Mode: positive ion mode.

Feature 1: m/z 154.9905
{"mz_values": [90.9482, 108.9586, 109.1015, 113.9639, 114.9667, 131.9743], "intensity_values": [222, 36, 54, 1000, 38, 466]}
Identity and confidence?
Likely iron adduct ion: FeC4H7N2O+. Observed at 2.6 min.

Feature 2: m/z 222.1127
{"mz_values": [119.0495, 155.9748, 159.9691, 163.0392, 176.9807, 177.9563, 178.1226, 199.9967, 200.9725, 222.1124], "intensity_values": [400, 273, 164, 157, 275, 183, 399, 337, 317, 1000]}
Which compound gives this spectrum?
Composition C12H16NO3+; not identified further. Observed at 2.7 min.

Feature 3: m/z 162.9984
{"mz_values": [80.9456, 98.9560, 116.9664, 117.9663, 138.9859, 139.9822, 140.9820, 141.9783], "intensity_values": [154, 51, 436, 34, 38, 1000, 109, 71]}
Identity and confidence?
Likely inorganic or metal-containing ion. Observed at 2.7 min.

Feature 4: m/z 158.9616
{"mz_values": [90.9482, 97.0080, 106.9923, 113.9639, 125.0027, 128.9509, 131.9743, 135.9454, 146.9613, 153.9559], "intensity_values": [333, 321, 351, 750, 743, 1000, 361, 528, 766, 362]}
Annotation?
Likely inorganic or metal-containing ion. Observed at 2.7 min.

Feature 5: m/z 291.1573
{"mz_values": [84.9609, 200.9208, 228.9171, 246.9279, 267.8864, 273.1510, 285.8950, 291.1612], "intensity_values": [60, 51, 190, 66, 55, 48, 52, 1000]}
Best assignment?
Ion formula probably C17H23O4+. This scan alone may not settle the call. Observed at 2.6 min.

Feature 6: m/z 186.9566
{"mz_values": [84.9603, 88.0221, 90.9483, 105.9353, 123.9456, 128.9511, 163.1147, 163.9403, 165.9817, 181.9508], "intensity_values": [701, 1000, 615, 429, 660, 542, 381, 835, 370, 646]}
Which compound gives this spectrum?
Likely inorganic or metal-containing ion. Observed at 2.6 min.

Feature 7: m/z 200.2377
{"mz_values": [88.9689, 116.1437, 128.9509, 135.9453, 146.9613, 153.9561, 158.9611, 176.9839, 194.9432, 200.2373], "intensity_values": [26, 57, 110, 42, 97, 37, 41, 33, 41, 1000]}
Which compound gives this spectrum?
Likely inorganic or metal-containing ion. Observed at 2.7 min.

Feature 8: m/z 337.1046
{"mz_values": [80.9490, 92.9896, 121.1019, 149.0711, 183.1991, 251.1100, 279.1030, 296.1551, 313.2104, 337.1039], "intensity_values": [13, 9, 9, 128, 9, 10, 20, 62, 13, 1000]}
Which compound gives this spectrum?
Composition C15H22KO6+; not identified further. Another ion of the same compound would help confirm this. Observed at 2.6 min.

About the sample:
Study organism: Homo sapiens
Acquired on: Q Exactive
Preparation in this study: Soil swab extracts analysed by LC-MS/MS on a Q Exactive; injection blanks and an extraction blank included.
Sample: health: post rupture; time: 8 days since placement; material: soil beneath corpse left hip; setting: pine forest; treatment: corpse decomposition
Study: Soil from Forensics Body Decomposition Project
